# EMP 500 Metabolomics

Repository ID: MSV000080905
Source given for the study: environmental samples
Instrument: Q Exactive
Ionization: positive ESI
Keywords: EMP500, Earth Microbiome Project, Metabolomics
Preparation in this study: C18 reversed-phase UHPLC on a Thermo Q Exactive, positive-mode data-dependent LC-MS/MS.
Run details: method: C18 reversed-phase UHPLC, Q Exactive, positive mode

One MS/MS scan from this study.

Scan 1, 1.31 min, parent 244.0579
s > 40 % | 85.029 [C4H5O2+], 244.058 [C11H11NNaO4+ (precursor)]
m 10–40 % | 83.049 [C5H7O+], 100.112, 113.964, 131.974, 185.081
w ≤ 10 % | 60.081, 72.081, 84.081, 86.096, 101.060 [C5H9O2+], 184.043
Best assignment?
Ion formula probably C11H11NNaO4+. This ion alone may not settle the call.
